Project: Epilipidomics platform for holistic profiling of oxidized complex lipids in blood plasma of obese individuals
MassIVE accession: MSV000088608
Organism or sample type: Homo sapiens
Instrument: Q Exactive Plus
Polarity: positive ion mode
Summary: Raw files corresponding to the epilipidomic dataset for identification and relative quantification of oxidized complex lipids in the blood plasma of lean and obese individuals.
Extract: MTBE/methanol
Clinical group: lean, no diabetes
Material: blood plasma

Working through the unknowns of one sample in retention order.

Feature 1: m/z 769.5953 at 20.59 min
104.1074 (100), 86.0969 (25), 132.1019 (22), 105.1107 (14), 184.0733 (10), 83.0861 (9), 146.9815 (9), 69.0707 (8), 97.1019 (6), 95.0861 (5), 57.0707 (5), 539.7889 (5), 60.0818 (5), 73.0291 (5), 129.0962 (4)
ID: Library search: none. No formula scored well. Fragments with one fitting formula: 104.1074 C5H14NO+, 97.1019 C7H13+, 95.0861 C7H11+, 86.0969 C5H12N+, 83.0861 C6H11+. Commonly read as 104.1074 (choline), though other structures fit.

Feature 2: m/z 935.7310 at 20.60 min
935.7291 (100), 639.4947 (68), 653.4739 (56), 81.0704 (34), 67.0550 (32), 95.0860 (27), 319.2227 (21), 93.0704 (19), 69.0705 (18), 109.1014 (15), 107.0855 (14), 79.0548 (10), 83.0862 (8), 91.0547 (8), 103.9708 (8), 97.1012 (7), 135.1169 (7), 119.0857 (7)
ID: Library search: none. No formula scored well. Fragments with one fitting formula: 135.1169 C10H15+, 119.0857 C9H11+, 109.1014 C8H13+, 97.1012 C7H13+, 95.0860 C7H11+, 93.0704 C7H9+, 91.0547 C7H7+, 83.0862 C6H11+, 81.0704 C6H9+, 79.0548 C6H7+, 69.0705 C5H9+.

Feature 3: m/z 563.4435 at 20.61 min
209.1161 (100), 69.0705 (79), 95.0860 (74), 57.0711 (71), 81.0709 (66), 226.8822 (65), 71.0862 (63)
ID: Likely formula C36H60O3 ([M+Na]+, ion C36H60NaO3+). This scan alone may not settle the call. (p = 0.73).
Candidates for C36H60O3 [M+Na]+, with the chance of each: 0.12 CC(=O)CCCCCCC(=O)OC1CCC2(C)C(=CCC3C2CCC2(C)C(C(C)CCCC(C)C)CCC32)C1; 0.11 CC(C)CCCC(C)C1CCC2C3CC=C4CC(OC(=O)CCCCCCCC=O)CCC4(C)C3CCC12C; 0.77 not listed
Peak assignments: 209.1161 C10H18NaO3+; 95.0860 C7H11+; 81.0709 C6H9+; 71.0862 C5H11+; 69.0705 C5H9+; 57.0711 C4H9+
